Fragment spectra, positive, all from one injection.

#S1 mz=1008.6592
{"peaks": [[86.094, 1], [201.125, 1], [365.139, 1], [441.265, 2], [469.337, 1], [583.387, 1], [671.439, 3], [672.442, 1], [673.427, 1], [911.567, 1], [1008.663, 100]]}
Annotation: Likely formula C51H89N7O13 ([M+H]+, ion C51H90N7O13+). A better scan would help confirm this. Confidence 0.83. Observed at 168 s.
Chance of each structure for C51H89N7O13 [M+H]+: Surfactin A, CC(C)CCCCCCCC1CC(=O)NC(CCC(=O)O)C(=O)NC(CC(C)C)C(=O)NC(CC(C)C)C(=O)NC(C(C)C)C(=O)NC(CC(=O)O)C(=O)NC(CC(C)C)C(=O)NC(CC(C)C)C(=O)O1: 0.24; CCC(C)CCCCCCC1CC(=O)NC(CCC(=O)O)C(=O)NC(CC(C)C)C(=O)NC(CC(C)C)C(=O)NC(C(C)C)C(=O)NC(CC(=O)O)C(=O)NC(CC(C)C)C(=O)NC(CC(C)C)C(=O)O1: 0.04; CC(C)CCCCCCCCC1CC(=O)NC(CCC(=O)O)C(=O)NC(CC(C)C)C(=O)NC(CC(C)C)C(=O)NC(C(C)C)C(=O)NC(CC(=O)O)C(=O)NC(CC(C)C)C(=O)NC(C(C)C)C(=O)O1: 0.03; other: 0.69

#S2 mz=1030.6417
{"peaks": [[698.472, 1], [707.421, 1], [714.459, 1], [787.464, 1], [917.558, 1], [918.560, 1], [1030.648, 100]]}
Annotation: Tentatively Surfactin A, CC(C)CCCCCCCC1CC(=O)NC(CCC(=O)O)C(=O)NC(CC(C)C)C(=O)NC(CC(C)C)C(=O)NC(C(C)C)C(=O)NC(CC(=O)O)C(=O)NC(CC(C)C)C(=O)NC(CC(C)C)C(=O)O1 or a related isomer (C51H89N7O13, [M+Na]+). A better scan would help confirm this. Confidence 0.53. Observed at 164 s.
Chance of each structure for C51H89N7O13 [M+Na]+: Surfactin A, CC(C)CCCCCCCC1CC(=O)NC(CCC(=O)O)C(=O)NC(CC(C)C)C(=O)NC(CC(C)C)C(=O)NC(C(C)C)C(=O)NC(CC(=O)O)C(=O)NC(CC(C)C)C(=O)NC(CC(C)C)C(=O)O1: 0.53; CCC(C)CCCCCCC1CC(=O)NC(CCC(=O)O)C(=O)NC(CC(C)C)C(=O)NC(CC(C)C)C(=O)NC(C(C)C)C(=O)NC(CC(=O)O)C(=O)NC(CC(C)C)C(=O)NC(CC(C)C)C(=O)O1: 0.10; other: 0.37

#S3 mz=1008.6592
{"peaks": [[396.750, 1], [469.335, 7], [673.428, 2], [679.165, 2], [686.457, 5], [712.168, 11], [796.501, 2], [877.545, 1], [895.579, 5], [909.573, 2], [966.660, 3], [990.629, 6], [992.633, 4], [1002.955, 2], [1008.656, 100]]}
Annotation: Ion formula probably C51H90N7O13+. A better scan would help confirm this. Confidence 0.72. Observed at 166 s.
Chance of each structure for C51H89N7O13 [M+H]+: Surfactin A, CC(C)CCCCCCCC1CC(=O)NC(CCC(=O)O)C(=O)NC(CC(C)C)C(=O)NC(CC(C)C)C(=O)NC(C(C)C)C(=O)NC(CC(=O)O)C(=O)NC(CC(C)C)C(=O)NC(CC(C)C)C(=O)O1: 0.27; CCC(C)CCCCCCC1CC(=O)NC(CCC(=O)O)C(=O)NC(CC(C)C)C(=O)NC(CC(C)C)C(=O)NC(C(C)C)C(=O)NC(CC(=O)O)C(=O)NC(CC(C)C)C(=O)NC(CC(C)C)C(=O)O1: 0.06; other: 0.67
Assigned peaks: 992.633 C50H86N7O13+ (CH4 lost); 1008.656 C51H90N7O13+ (precursor)

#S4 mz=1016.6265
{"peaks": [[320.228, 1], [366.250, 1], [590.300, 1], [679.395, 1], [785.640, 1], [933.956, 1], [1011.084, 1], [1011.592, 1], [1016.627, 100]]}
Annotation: Likely formula C50H87N7O13 ([M+Na]+, ion C50H87N7NaO13+). A better scan would help confirm this. Confidence 0.76. Observed at 165 s.
Chance of each structure for C50H87N7O13 [M+Na]+: Lipopeptide NO, CC(C)CCCCCCC1CC(=O)NC(CCC(=O)O)C(=O)NC(CC(C)C)C(=O)NC(CC(C)C)C(=O)NC(C(C)C)C(=O)NC(CC(=O)O)C(=O)NC(CC(C)C)C(=O)NC(CC(C)C)C(=O)O1: 0.33; CCCCCCCCCC1CC(=O)NC(CCC(=O)O)C(=O)NC(CC(C)C)C(=O)NC(CC(C)C)C(=O)NC(C(C)C)C(=O)NC(CC(=O)O)C(=O)NC(CC(C)C)C(=O)NC(CC(C)C)C(=O)O1: 0.13; other: 0.54

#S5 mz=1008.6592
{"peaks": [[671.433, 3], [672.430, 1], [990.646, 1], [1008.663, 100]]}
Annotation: Likely formula C51H89N7O13 ([M+H]+, ion C51H90N7O13+). A better scan would help confirm this. Confidence 0.72. Observed at 167 s.
Chance of each structure for C51H89N7O13 [M+H]+: Surfactin A, CC(C)CCCCCCCC1CC(=O)NC(CCC(=O)O)C(=O)NC(CC(C)C)C(=O)NC(CC(C)C)C(=O)NC(C(C)C)C(=O)NC(CC(=O)O)C(=O)NC(CC(C)C)C(=O)NC(CC(C)C)C(=O)O1: 0.15; CCC(C)CCCCCCC1CC(=O)NC(CCC(=O)O)C(=O)NC(CC(C)C)C(=O)NC(CC(C)C)C(=O)NC(C(C)C)C(=O)NC(CC(=O)O)C(=O)NC(CC(C)C)C(=O)NC(CC(C)C)C(=O)O1: 0.07; CCC(C)C1NC(=O)C(CC(C)C)NC(=O)C(CC(=O)O)NC(=O)C(C(C)C)NC(=O)C(CC(C)C)NC(=O)C(CC(C)C)NC(=O)C(CCC(=O)O)NC(=O)CC(CCCCCCCC(C)C)OC1=O: 0.06; CCC(C)CCCCCCC1CC(=O)NC(CCC(=O)O)C(=O)NC(CC(C)C)C(=O)NC(CC(C)C)C(=O)NC(C(C)C)C(=O)NC(CC(=O)O)C(=O)NC(CC(C)C)C(=O)NC(C(C)CC)C(=O)O1: 0.04; CC(C)CCCCCCCCC1CC(=O)NC(CCC(=O)O)C(=O)NC(CC(C)C)C(=O)NC(CC(C)C)C(=O)NC(C(C)C)C(=O)NC(CC(=O)O)C(=O)NC(CC(C)C)C(=O)NC(C(C)C)C(=O)O1: 0.04; other: 0.64
Assigned peaks: 990.646 C51H88N7O12+ (H2O lost); 1008.663 C51H90N7O13+ (precursor)

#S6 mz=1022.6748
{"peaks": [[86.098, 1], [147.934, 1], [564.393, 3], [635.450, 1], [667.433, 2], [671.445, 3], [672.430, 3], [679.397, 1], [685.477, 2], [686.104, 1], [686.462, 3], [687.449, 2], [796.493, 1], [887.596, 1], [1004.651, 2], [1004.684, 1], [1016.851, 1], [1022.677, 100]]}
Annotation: Likely Surfactin B, CC(C)CCCCCCCCC1CC(=O)NC(CCC(=O)O)C(=O)NC(CC(C)C)C(=O)NC(CC(C)C)C(=O)NC(C(C)C)C(=O)NC(CC(=O)O)C(=O)NC(CC(C)C)C(=O)NC(CC(C)C)C(=O)O1 or a close isomer (C52H91N7O13, [M+H]+). Confidence 0.76. Observed at 169 s.
Chance of each structure for C52H91N7O13 [M+H]+: Surfactin B, CC(C)CCCCCCCCC1CC(=O)NC(CCC(=O)O)C(=O)NC(CC(C)C)C(=O)NC(CC(C)C)C(=O)NC(C(C)C)C(=O)NC(CC(=O)O)C(=O)NC(CC(C)C)C(=O)NC(CC(C)C)C(=O)O1: 0.36; Surfactin, CCCCCCCCCCCC1CC(=O)NC(CCC(=O)O)C(=O)NC(CC(C)C)C(=O)NC(CC(C)C)C(=O)NC(C(C)C)C(=O)NC(CC(=O)O)C(=O)NC(CC(C)C)C(=O)NC(CC(C)C)C(=O)O1: 0.12; other: 0.52
Assigned peaks: 1004.651 C52H90N7O12+ (H2O lost); 1022.677 C52H92N7O13+ (precursor)

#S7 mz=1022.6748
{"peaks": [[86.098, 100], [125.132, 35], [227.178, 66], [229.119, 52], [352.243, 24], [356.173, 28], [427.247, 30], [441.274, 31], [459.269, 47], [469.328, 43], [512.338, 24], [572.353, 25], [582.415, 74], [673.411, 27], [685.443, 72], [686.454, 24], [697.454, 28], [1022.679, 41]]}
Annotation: Ion formula probably C52H92N7O13+. Likely class: Peptidomimetics. Confidence 0.82. Observed at 169 s.
Assigned peaks: 125.132 C9H17+; 227.178 C17H23+; 1022.679 C52H92N7O13+ (precursor)

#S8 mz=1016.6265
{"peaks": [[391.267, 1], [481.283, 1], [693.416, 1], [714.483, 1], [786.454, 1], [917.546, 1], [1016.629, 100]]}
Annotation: Likely formula C50H87N7O13 ([M+Na]+, ion C50H87N7NaO13+). A better scan would help confirm this. Confidence 0.72. Observed at 164 s.
Chance of each structure for C50H87N7O13 [M+Na]+: Lipopeptide NO, CC(C)CCCCCCC1CC(=O)NC(CCC(=O)O)C(=O)NC(CC(C)C)C(=O)NC(CC(C)C)C(=O)NC(C(C)C)C(=O)NC(CC(=O)O)C(=O)NC(CC(C)C)C(=O)NC(CC(C)C)C(=O)O1: 0.30; CCCCCCCCCC1CC(=O)NC(CCC(=O)O)C(=O)NC(CC(C)C)C(=O)NC(CC(C)C)C(=O)NC(C(C)C)C(=O)NC(CC(=O)O)C(=O)NC(CC(C)C)C(=O)NC(CC(C)C)C(=O)O1: 0.13; other: 0.57

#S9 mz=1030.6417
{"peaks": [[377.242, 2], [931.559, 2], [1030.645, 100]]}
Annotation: Likely formula C51H89N7O13 ([M+Na]+, ion C51H89N7NaO13+). Likely class: Peptidomimetics. A better scan would help confirm this. Confidence 0.75. Observed at 169 s.
Chance of each structure for C51H89N7O13 [M+Na]+: Surfactin A, CC(C)CCCCCCCC1CC(=O)NC(CCC(=O)O)C(=O)NC(CC(C)C)C(=O)NC(CC(C)C)C(=O)NC(C(C)C)C(=O)NC(CC(=O)O)C(=O)NC(CC(C)C)C(=O)NC(CC(C)C)C(=O)O1: 0.30; CCC(C)CCCCCCC1CC(=O)NC(CCC(=O)O)C(=O)NC(CC(C)C)C(=O)NC(CC(C)C)C(=O)NC(C(C)C)C(=O)NC(CC(=O)O)C(=O)NC(CC(C)C)C(=O)NC(CC(C)C)C(=O)O1: 0.11; CCC(C)CCCCCCC1CC(=O)NC(CCC(=O)O)C(=O)NC(CC(C)C)C(=O)NC(CC(C)C)C(=O)NC(C(C)C)C(=O)NC(CC(=O)O)C(=O)NC(CC(C)C)C(=O)NC(C(C)CC)C(=O)O1: 0.03; other: 0.56

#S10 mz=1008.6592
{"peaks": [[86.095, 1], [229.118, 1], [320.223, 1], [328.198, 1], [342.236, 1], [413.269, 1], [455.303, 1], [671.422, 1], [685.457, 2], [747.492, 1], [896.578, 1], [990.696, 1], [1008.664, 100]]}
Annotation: Tentatively Surfactin A, CC(C)CCCCCCCC1CC(=O)NC(CCC(=O)O)C(=O)NC(CC(C)C)C(=O)NC(CC(C)C)C(=O)NC(C(C)C)C(=O)NC(CC(=O)O)C(=O)NC(CC(C)C)C(=O)NC(CC(C)C)C(=O)O1 or a related isomer (C51H89N7O13, [M+H]+). Confidence 0.69. Observed at 164 s.
Chance of each structure for C51H89N7O13 [M+H]+: Surfactin A, CC(C)CCCCCCCC1CC(=O)NC(CCC(=O)O)C(=O)NC(CC(C)C)C(=O)NC(CC(C)C)C(=O)NC(C(C)C)C(=O)NC(CC(=O)O)C(=O)NC(CC(C)C)C(=O)NC(CC(C)C)C(=O)O1: 0.38; CCC(C)CCCCCCC1CC(=O)NC(CCC(=O)O)C(=O)NC(CC(C)C)C(=O)NC(CC(C)C)C(=O)NC(C(C)C)C(=O)NC(CC(=O)O)C(=O)NC(CC(C)C)C(=O)NC(CC(C)C)C(=O)O1: 0.08; CCC(C)CCCCCCC1CC(=O)NC(CCC(=O)O)C(=O)NC(CC(C)C)C(=O)NC(CC(C)C)C(=O)NC(C(C)C)C(=O)NC(CC(=O)O)C(=O)NC(CC(C)C)C(=O)NC(C(C)CC)C(=O)O1: 0.05; CC(C)CCCCCCCCC1CC(=O)NC(CCC(=O)O)C(=O)NC(CC(C)C)C(=O)NC(CC(C)C)C(=O)NC(C(C)C)C(=O)NC(CC(=O)O)C(=O)NC(CC(C)C)C(=O)NC(C(C)C)C(=O)O1: 0.05; CCC(C)CCCCCCCC1CC(=O)NC(CCC(=O)O)C(=O)NC(CC(C)C)C(=O)NC(CC(C)C)C(=O)NC(C(C)C)C(=O)NC(CC(=O)O)C(=O)NC(CC(C)C)C(=O)NC(C(C)C)C(=O)O1: 0.04; other: 0.40
Assigned peaks: 86.095 C5H12N+; 1008.664 C51H90N7O13+ (precursor)

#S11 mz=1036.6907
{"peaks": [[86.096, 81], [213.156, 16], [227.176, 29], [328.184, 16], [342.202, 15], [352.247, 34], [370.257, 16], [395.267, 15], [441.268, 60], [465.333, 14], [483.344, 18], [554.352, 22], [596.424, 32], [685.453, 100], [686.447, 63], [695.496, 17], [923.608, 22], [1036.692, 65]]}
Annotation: Likely formula C53H93N7O13 ([M+H]+, ion C53H94N7O13+). Likely class: Peptidomimetics. Confidence 1.00. Observed at 170 s.
Chance of each structure for C53H93N7O13 [M+H]+: Surfactin C, CC(C)CCCCCCCCCC1CC(O)=NC(CCC(=O)O)C(O)=NC(CC(C)C)C(O)=NC(CC(C)C)C(O)=NC(C(C)C)C(O)=NC(CC(=O)O)C(O)=NC(CC(C)C)C(O)=NC(CC(C)C)C(=O)O1: 0.30; CC(C)CCCCCCCCCCC1OC(=O)C(CC(C)C)NC(=O)C(CC(C)C)NC(=O)C(CC(=O)O)NC(=O)C(C(C)C)NC(=O)C(CC(C)C)NC(=O)C(CC(C)C)NC(=O)C(CCC(=O)O)NC1=O: 0.15; [Ile7]-surfactin, CCC(C)C1NC(=O)C(CC(C)C)NC(=O)C(CC(=O)O)NC(=O)C(C(C)C)NC(=O)C(CC(C)C)NC(=O)C(CC(C)C)NC(=O)C(CCC(=O)O)NC(=O)CC(CCCCCCCCCC(C)C)OC1=O: 0.05; CCC(C)CCCCCCCCC1CC(=O)NC(CCC(=O)O)C(=O)NC(CC(C)C)C(=O)NC(CC(C)C)C(=O)NC(C(C)C)C(=O)NC(CC(=O)O)C(=O)NC(CC(C)C)C(=O)NC(C(C)CC)C(=O)O1: 0.04; CCCCCCCCCCCCC1CC(=O)NC(CCC(=O)O)C(=O)NC(CC(C)C)C(=O)NC(CC(C)C)C(=O)NC(C(C)C)C(=O)NC(CC(=O)O)C(=O)NC(CC(C)C)C(=O)NC(CC(C)C)C(=O)O1: 0.04; other: 0.42
Assigned peaks: 86.096 C5H12N+; 227.176 C12H23N2O2+; 1036.692 C53H94N7O13+ (precursor)

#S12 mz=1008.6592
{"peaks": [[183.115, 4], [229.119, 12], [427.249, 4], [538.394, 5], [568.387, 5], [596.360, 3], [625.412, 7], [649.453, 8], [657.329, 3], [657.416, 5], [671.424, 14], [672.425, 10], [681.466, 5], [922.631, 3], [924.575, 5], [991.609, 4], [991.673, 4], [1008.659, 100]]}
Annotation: Likely formula C51H89N7O13 ([M+H]+, ion C51H90N7O13+). A better scan would help confirm this. Confidence 0.83. Observed at 169 s.
Chance of each structure for C51H89N7O13 [M+H]+: Surfactin A, CC(C)CCCCCCCC1CC(=O)NC(CCC(=O)O)C(=O)NC(CC(C)C)C(=O)NC(CC(C)C)C(=O)NC(C(C)C)C(=O)NC(CC(=O)O)C(=O)NC(CC(C)C)C(=O)NC(CC(C)C)C(=O)O1: 0.24; CCC(C)CCCCCCC1CC(=O)NC(CCC(=O)O)C(=O)NC(CC(C)C)C(=O)NC(CC(C)C)C(=O)NC(C(C)C)C(=O)NC(CC(=O)O)C(=O)NC(CC(C)C)C(=O)NC(CC(C)C)C(=O)O1: 0.04; CC(C)CCCCCCCCC1CC(=O)NC(CCC(=O)O)C(=O)NC(CC(C)C)C(=O)NC(CC(C)C)C(=O)NC(C(C)C)C(=O)NC(CC(=O)O)C(=O)NC(CC(C)C)C(=O)NC(C(C)C)C(=O)O1: 0.03; other: 0.69
Assigned peaks: 183.115 C14H15+; 657.329 C30H49N4O12+; 924.575 C49H78N7O10+ (C2H12O3 lost); 1008.659 C51H90N7O13+ (precursor)

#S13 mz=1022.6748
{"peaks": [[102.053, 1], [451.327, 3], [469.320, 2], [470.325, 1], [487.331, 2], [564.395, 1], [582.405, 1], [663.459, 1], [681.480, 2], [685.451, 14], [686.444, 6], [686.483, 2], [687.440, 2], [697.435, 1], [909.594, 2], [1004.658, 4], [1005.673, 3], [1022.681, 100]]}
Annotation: Likely Surfactin B, CC(C)CCCCCCCCC1CC(=O)NC(CCC(=O)O)C(=O)NC(CC(C)C)C(=O)NC(CC(C)C)C(=O)NC(C(C)C)C(=O)NC(CC(=O)O)C(=O)NC(CC(C)C)C(=O)NC(CC(C)C)C(=O)O1 or a close isomer (C52H91N7O13, [M+H]+). Confidence 0.82. Observed at 167 s.
Chance of each structure for C52H91N7O13 [M+H]+: Surfactin B, CC(C)CCCCCCCCC1CC(=O)NC(CCC(=O)O)C(=O)NC(CC(C)C)C(=O)NC(CC(C)C)C(=O)NC(C(C)C)C(=O)NC(CC(=O)O)C(=O)NC(CC(C)C)C(=O)NC(CC(C)C)C(=O)O1: 0.22; Surfactin, CCCCCCCCCCCC1CC(=O)NC(CCC(=O)O)C(=O)NC(CC(C)C)C(=O)NC(CC(C)C)C(=O)NC(C(C)C)C(=O)NC(CC(=O)O)C(=O)NC(CC(C)C)C(=O)NC(CC(C)C)C(=O)O1: 0.06; CCC(C)C1NC(=O)C(CC(C)C)NC(=O)C(CC(=O)O)NC(=O)C(C(C)C)NC(=O)C(CC(C)C)NC(=O)C(CC(C)C)NC(=O)C(CCC(=O)O)NC(=O)CC(CCCCCCCCC(C)C)OC1=O: 0.05; CCC(C)CCCCCCCC1CC(=O)NC(CCC(=O)O)C(=O)NC(CC(C)C)C(=O)NC(CC(C)C)C(=O)NC(C(C)C)C(=O)NC(CC(=O)O)C(=O)NC(CC(C)C)C(=O)NC(CC(C)C)C(=O)O1: 0.05; CC(C)CCCCCCCCCC1CC(=O)NC(CC(=O)O)C(=O)NC(CC(C)C)C(=O)NC(CC(C)C)C(=O)NC(C(C)C)C(=O)NC(C(C)C)C(=O)NC(CCC(=O)O)C(=O)NC(CC(C)C)C(=O)O1: 0.04; other: 0.58
Assigned peaks: 1004.658 C52H90N7O12+ (H2O lost); 1022.681 C52H92N7O13+ (precursor)

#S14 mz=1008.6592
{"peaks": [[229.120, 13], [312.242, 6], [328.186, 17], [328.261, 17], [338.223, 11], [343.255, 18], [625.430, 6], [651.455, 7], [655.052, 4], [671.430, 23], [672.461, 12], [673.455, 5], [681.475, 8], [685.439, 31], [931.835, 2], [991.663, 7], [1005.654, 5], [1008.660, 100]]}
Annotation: Likely formula C51H89N7O13 ([M+H]+, ion C51H90N7O13+). A better scan would help confirm this. Confidence 0.83. Observed at 166 s.
Chance of each structure for C51H89N7O13 [M+H]+: Surfactin A, CC(C)CCCCCCCC1CC(=O)NC(CCC(=O)O)C(=O)NC(CC(C)C)C(=O)NC(CC(C)C)C(=O)NC(C(C)C)C(=O)NC(CC(=O)O)C(=O)NC(CC(C)C)C(=O)NC(CC(C)C)C(=O)O1: 0.24; CCC(C)CCCCCCC1CC(=O)NC(CCC(=O)O)C(=O)NC(CC(C)C)C(=O)NC(CC(C)C)C(=O)NC(C(C)C)C(=O)NC(CC(=O)O)C(=O)NC(CC(C)C)C(=O)NC(CC(C)C)C(=O)O1: 0.04; CC(C)CCCCCCCCC1CC(=O)NC(CCC(=O)O)C(=O)NC(CC(C)C)C(=O)NC(CC(C)C)C(=O)NC(C(C)C)C(=O)NC(CC(=O)O)C(=O)NC(CC(C)C)C(=O)NC(C(C)C)C(=O)O1: 0.03; other: 0.69
Assigned peaks: 312.242 C20H30N3+; 338.223 C21H28N3O+; 343.255 C18H35N2O4+; 1008.660 C51H90N7O13+ (precursor)

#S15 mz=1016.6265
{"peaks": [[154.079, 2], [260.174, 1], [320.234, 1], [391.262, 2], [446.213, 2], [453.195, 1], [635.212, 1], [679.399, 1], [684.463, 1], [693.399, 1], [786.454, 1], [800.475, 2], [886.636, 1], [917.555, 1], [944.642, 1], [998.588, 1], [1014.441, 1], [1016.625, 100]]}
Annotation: Likely formula C50H87N7O13 ([M+Na]+, ion C50H87N7NaO13+). A better scan would help confirm this. Confidence 0.74. Observed at 165 s.
Chance of each structure for C50H87N7O13 [M+Na]+: Lipopeptide NO, CC(C)CCCCCCC1CC(=O)NC(CCC(=O)O)C(=O)NC(CC(C)C)C(=O)NC(CC(C)C)C(=O)NC(C(C)C)C(=O)NC(CC(=O)O)C(=O)NC(CC(C)C)C(=O)NC(CC(C)C)C(=O)O1: 0.33; CCCCCCCCCC1CC(=O)NC(CCC(=O)O)C(=O)NC(CC(C)C)C(=O)NC(CC(C)C)C(=O)NC(C(C)C)C(=O)NC(CC(=O)O)C(=O)NC(CC(C)C)C(=O)NC(CC(C)C)C(=O)O1: 0.13; other: 0.54
Assigned peaks: 635.212 C26H36N4NaO13+; 1016.625 C50H87N7NaO13+ (precursor)

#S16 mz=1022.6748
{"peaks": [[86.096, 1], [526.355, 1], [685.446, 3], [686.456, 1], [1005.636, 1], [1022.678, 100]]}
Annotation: [M+H]+ of C52H91N7O13: Surfactin, CCCCCCCCCCCC1CC(=O)NC(CCC(=O)O)C(=O)NC(CC(C)C)C(=O)NC(CC(C)C)C(=O)NC(C(C)C)C(=O)NC(CC(=O)O)C(=O)NC(CC(C)C)C(=O)NC(CC(C)C)C(=O)O1, or an isomer much like it. Likely class: Peptidomimetics. A better scan would help confirm this. Confidence 0.90. Observed at 166 s.
Chance of each structure for C52H91N7O13 [M+H]+: Surfactin, CCCCCCCCCCCC1CC(=O)NC(CCC(=O)O)C(=O)NC(CC(C)C)C(=O)NC(CC(C)C)C(=O)NC(C(C)C)C(=O)NC(CC(=O)O)C(=O)NC(CC(C)C)C(=O)NC(CC(C)C)C(=O)O1: 0.22; Surfactin B, CC(C)CCCCCCCCC1CC(=O)NC(CCC(=O)O)C(=O)NC(CC(C)C)C(=O)NC(CC(C)C)C(=O)NC(C(C)C)C(=O)NC(CC(=O)O)C(=O)NC(CC(C)C)C(=O)NC(CC(C)C)C(=O)O1: 0.16; CCC(C)C1NC(=O)C(CC(C)C)NC(=O)C(CC(=O)O)NC(=O)C(C(C)C)NC(=O)C(CC(C)C)NC(=O)C(CC(C)C)NC(=O)C(CCC(=O)O)NC(=O)CC(CCCCCCCCC(C)C)OC1=O: 0.08; CC(C)CCCCCCCCCC1CC(=O)NC(CCC(=O)O)C(=O)NC(CC(C)C)C(=O)NC(CC(C)C)C(=O)NC(C(C)C)C(=O)NC(CC(=O)O)C(=O)NC(CC(C)C)C(=O)NC(C(C)C)C(=O)O1: 0.05; other: 0.49
Assigned peaks: 86.096 C5H12N+; 1022.678 C52H92N7O13+ (precursor)

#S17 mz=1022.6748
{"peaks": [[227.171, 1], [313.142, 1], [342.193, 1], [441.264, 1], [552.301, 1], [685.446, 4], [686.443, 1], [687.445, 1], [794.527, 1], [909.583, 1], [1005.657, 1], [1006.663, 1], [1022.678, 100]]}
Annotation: Tentatively Surfactin, CCCCCCCCCCCC1CC(=O)NC(CCC(=O)O)C(=O)NC(CC(C)C)C(=O)NC(CC(C)C)C(=O)NC(C(C)C)C(=O)NC(CC(=O)O)C(=O)NC(CC(C)C)C(=O)NC(CC(C)C)C(=O)O1 or a related isomer (C52H91N7O13, [M+H]+). Confidence 0.51. Observed at 167 s.
Chance of each structure for C52H91N7O13 [M+H]+: Surfactin B, CC(C)CCCCCCCCC1CC(=O)NC(CCC(=O)O)C(=O)NC(CC(C)C)C(=O)NC(CC(C)C)C(=O)NC(C(C)C)C(=O)NC(CC(=O)O)C(=O)NC(CC(C)C)C(=O)NC(CC(C)C)C(=O)O1: 0.16; Surfactin, CCCCCCCCCCCC1CC(=O)NC(CCC(=O)O)C(=O)NC(CC(C)C)C(=O)NC(CC(C)C)C(=O)NC(C(C)C)C(=O)NC(CC(=O)O)C(=O)NC(CC(C)C)C(=O)NC(CC(C)C)C(=O)O1: 0.06; other: 0.78

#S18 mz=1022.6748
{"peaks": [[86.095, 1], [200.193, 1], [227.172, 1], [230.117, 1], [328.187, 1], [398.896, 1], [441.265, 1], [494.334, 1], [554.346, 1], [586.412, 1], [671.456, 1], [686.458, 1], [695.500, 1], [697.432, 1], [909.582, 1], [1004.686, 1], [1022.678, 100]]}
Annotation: Likely Surfactin B, CC(C)CCCCCCCCC1CC(=O)NC(CCC(=O)O)C(=O)NC(CC(C)C)C(=O)NC(CC(C)C)C(=O)NC(C(C)C)C(=O)NC(CC(=O)O)C(=O)NC(CC(C)C)C(=O)NC(CC(C)C)C(=O)O1 or a close isomer (C52H91N7O13, [M+H]+). Likely class: Peptidomimetics. Confidence 0.77. Observed at 168 s.
Chance of each structure for C52H91N7O13 [M+H]+: Surfactin B, CC(C)CCCCCCCCC1CC(=O)NC(CCC(=O)O)C(=O)NC(CC(C)C)C(=O)NC(CC(C)C)C(=O)NC(C(C)C)C(=O)NC(CC(=O)O)C(=O)NC(CC(C)C)C(=O)NC(CC(C)C)C(=O)O1: 0.36; Surfactin, CCCCCCCCCCCC1CC(=O)NC(CCC(=O)O)C(=O)NC(CC(C)C)C(=O)NC(CC(C)C)C(=O)NC(C(C)C)C(=O)NC(CC(=O)O)C(=O)NC(CC(C)C)C(=O)NC(CC(C)C)C(=O)O1: 0.23; other: 0.41
Assigned peaks: 86.095 C5H12N+; 230.117 C14H16NO2+; 1022.678 C52H92N7O13+ (precursor)

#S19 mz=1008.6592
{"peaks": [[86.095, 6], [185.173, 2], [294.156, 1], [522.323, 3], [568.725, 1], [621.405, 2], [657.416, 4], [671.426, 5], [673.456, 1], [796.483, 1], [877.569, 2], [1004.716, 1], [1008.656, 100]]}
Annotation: Likely formula C51H89N7O13 ([M+H]+, ion C51H90N7O13+). A better scan would help confirm this. Confidence 0.82. Observed at 169 s.
Chance of each structure for C51H89N7O13 [M+H]+: Surfactin A, CC(C)CCCCCCCC1CC(=O)NC(CCC(=O)O)C(=O)NC(CC(C)C)C(=O)NC(CC(C)C)C(=O)NC(C(C)C)C(=O)NC(CC(=O)O)C(=O)NC(CC(C)C)C(=O)NC(CC(C)C)C(=O)O1: 0.24; CCC(C)CCCCCCC1CC(=O)NC(CCC(=O)O)C(=O)NC(CC(C)C)C(=O)NC(CC(C)C)C(=O)NC(C(C)C)C(=O)NC(CC(=O)O)C(=O)NC(CC(C)C)C(=O)NC(CC(C)C)C(=O)O1: 0.04; CC(C)CCCCCCCCC1CC(=O)NC(CCC(=O)O)C(=O)NC(CC(C)C)C(=O)NC(CC(C)C)C(=O)NC(C(C)C)C(=O)NC(CC(=O)O)C(=O)NC(CC(C)C)C(=O)NC(C(C)C)C(=O)O1: 0.03; other: 0.69
Assigned peaks: 86.095 C5H12N+; 1008.656 C51H90N7O13+ (precursor)

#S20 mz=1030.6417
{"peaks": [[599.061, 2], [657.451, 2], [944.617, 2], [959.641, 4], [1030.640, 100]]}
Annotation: Tentatively Surfactin A, CC(C)CCCCCCCC1CC(=O)NC(CCC(=O)O)C(=O)NC(CC(C)C)C(=O)NC(CC(C)C)C(=O)NC(C(C)C)C(=O)NC(CC(=O)O)C(=O)NC(CC(C)C)C(=O)NC(CC(C)C)C(=O)O1 or a related isomer (C51H89N7O13, [M+Na]+). A better scan would help confirm this. Confidence 0.52. Observed at 169 s.
Chance of each structure for C51H89N7O13 [M+Na]+: Surfactin A, CC(C)CCCCCCCC1CC(=O)NC(CCC(=O)O)C(=O)NC(CC(C)C)C(=O)NC(CC(C)C)C(=O)NC(C(C)C)C(=O)NC(CC(=O)O)C(=O)NC(CC(C)C)C(=O)NC(CC(C)C)C(=O)O1: 0.52; CCC(C)CCCCCCC1CC(=O)NC(CCC(=O)O)C(=O)NC(CC(C)C)C(=O)NC(CC(C)C)C(=O)NC(C(C)C)C(=O)NC(CC(=O)O)C(=O)NC(CC(C)C)C(=O)NC(CC(C)C)C(=O)O1: 0.10; other: 0.38

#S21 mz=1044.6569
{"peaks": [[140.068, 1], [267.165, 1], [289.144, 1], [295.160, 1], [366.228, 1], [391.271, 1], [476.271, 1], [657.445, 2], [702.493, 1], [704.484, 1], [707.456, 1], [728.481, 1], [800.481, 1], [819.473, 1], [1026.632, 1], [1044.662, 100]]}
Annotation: Tentatively Surfactin B, CC(C)CCCCCCCCC1CC(=O)NC(CCC(=O)O)C(=O)NC(CC(C)C)C(=O)NC(CC(C)C)C(=O)NC(C(C)C)C(=O)NC(CC(=O)O)C(=O)NC(CC(C)C)C(=O)NC(CC(C)C)C(=O)O1 or a related isomer (C52H91N7O13, [M+Na]+). Confidence 0.51. Observed at 167 s.
Chance of each structure for C52H91N7O13 [M+Na]+: Surfactin B, CC(C)CCCCCCCCC1CC(=O)NC(CCC(=O)O)C(=O)NC(CC(C)C)C(=O)NC(CC(C)C)C(=O)NC(C(C)C)C(=O)NC(CC(=O)O)C(=O)NC(CC(C)C)C(=O)NC(CC(C)C)C(=O)O1: 0.13; other: 0.87

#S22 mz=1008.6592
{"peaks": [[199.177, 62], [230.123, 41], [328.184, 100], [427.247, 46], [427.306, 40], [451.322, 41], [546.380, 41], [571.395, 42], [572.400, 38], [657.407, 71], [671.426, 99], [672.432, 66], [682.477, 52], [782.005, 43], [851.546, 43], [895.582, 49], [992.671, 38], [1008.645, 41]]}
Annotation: Likely formula C51H89N7O13 ([M+H]+, ion C51H90N7O13+). A better scan would help confirm this. Confidence 0.83. Observed at 169 s.
Chance of each structure for C51H89N7O13 [M+H]+: Surfactin A, CC(C)CCCCCCCC1CC(=O)NC(CCC(=O)O)C(=O)NC(CC(C)C)C(=O)NC(CC(C)C)C(=O)NC(C(C)C)C(=O)NC(CC(=O)O)C(=O)NC(CC(C)C)C(=O)NC(CC(C)C)C(=O)O1: 0.24; CCC(C)CCCCCCC1CC(=O)NC(CCC(=O)O)C(=O)NC(CC(C)C)C(=O)NC(CC(C)C)C(=O)NC(C(C)C)C(=O)NC(CC(=O)O)C(=O)NC(CC(C)C)C(=O)NC(CC(C)C)C(=O)O1: 0.04; CC(C)CCCCCCCCC1CC(=O)NC(CCC(=O)O)C(=O)NC(CC(C)C)C(=O)NC(CC(C)C)C(=O)NC(C(C)C)C(=O)NC(CC(=O)O)C(=O)NC(CC(C)C)C(=O)NC(C(C)C)C(=O)O1: 0.03; other: 0.69
Assigned peaks: 230.123 C8H16N5O3+; 1008.645 C51H90N7O13+ (precursor)

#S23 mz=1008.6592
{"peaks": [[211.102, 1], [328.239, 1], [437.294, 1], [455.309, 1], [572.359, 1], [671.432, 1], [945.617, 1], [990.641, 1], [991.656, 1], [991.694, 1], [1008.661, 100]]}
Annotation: Tentatively Surfactin A, CC(C)CCCCCCCC1CC(=O)NC(CCC(=O)O)C(=O)NC(CC(C)C)C(=O)NC(CC(C)C)C(=O)NC(C(C)C)C(=O)NC(CC(=O)O)C(=O)NC(CC(C)C)C(=O)NC(CC(C)C)C(=O)O1 or a related isomer (C51H89N7O13, [M+H]+). Confidence 0.63. Observed at 165 s.
Chance of each structure for C51H89N7O13 [M+H]+: Surfactin A, CC(C)CCCCCCCC1CC(=O)NC(CCC(=O)O)C(=O)NC(CC(C)C)C(=O)NC(CC(C)C)C(=O)NC(C(C)C)C(=O)NC(CC(=O)O)C(=O)NC(CC(C)C)C(=O)NC(CC(C)C)C(=O)O1: 0.49; CCC(C)CCCCCCC1CC(=O)NC(CCC(=O)O)C(=O)NC(CC(C)C)C(=O)NC(CC(C)C)C(=O)NC(C(C)C)C(=O)NC(CC(=O)O)C(=O)NC(CC(C)C)C(=O)NC(CC(C)C)C(=O)O1: 0.04; other: 0.47
Assigned peaks: 211.102 C5H15N4O5+; 328.239 C20H30N3O+; 990.641 C51H88N7O12+ (H2O lost); 1008.661 C51H90N7O13+ (precursor)

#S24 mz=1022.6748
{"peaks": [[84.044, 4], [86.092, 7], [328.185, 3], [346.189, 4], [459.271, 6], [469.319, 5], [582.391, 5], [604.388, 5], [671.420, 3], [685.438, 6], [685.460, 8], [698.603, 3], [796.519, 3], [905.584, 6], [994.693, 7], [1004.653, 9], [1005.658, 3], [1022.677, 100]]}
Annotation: Tentatively Surfactin, CCCCCCCCCCCC1CC(=O)NC(CCC(=O)O)C(=O)NC(CC(C)C)C(=O)NC(CC(C)C)C(=O)NC(C(C)C)C(=O)NC(CC(=O)O)C(=O)NC(CC(C)C)C(=O)NC(CC(C)C)C(=O)O1 or a related isomer (C52H91N7O13, [M+H]+). Likely class: Peptidomimetics. Confidence 0.58. Observed at 169 s.
Assigned peaks: 84.044 C4H6NO+; 1004.653 C52H90N7O12+ (H2O lost); 1022.677 C52H92N7O13+ (precursor)

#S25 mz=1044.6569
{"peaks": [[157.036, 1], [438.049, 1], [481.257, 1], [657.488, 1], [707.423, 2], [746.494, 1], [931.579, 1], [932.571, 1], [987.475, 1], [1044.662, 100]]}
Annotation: Likely Surfactin B, CC(C)CCCCCCCCC1CC(=O)NC(CCC(=O)O)C(=O)NC(CC(C)C)C(=O)NC(CC(C)C)C(=O)NC(C(C)C)C(=O)NC(CC(=O)O)C(=O)NC(CC(C)C)C(=O)NC(CC(C)C)C(=O)O1 or a close isomer (C52H91N7O13, [M+Na]+). Likely class: Peptidomimetics. Confidence 0.80. Observed at 167 s.
Chance of each structure for C52H91N7O13 [M+Na]+: Surfactin B, CC(C)CCCCCCCCC1CC(=O)NC(CCC(=O)O)C(=O)NC(CC(C)C)C(=O)NC(CC(C)C)C(=O)NC(C(C)C)C(=O)NC(CC(=O)O)C(=O)NC(CC(C)C)C(=O)NC(CC(C)C)C(=O)O1: 0.49; Surfactin, CCCCCCCCCCCC1CC(=O)NC(CCC(=O)O)C(=O)NC(CC(C)C)C(=O)NC(CC(C)C)C(=O)NC(C(C)C)C(=O)NC(CC(=O)O)C(=O)NC(CC(C)C)C(=O)NC(CC(C)C)C(=O)O1: 0.17; other: 0.34

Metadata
Organism: Antarctic bacteria
MS platform: Agilent QTOF
Treatment: untreated control
Medium: SCA
Dataset: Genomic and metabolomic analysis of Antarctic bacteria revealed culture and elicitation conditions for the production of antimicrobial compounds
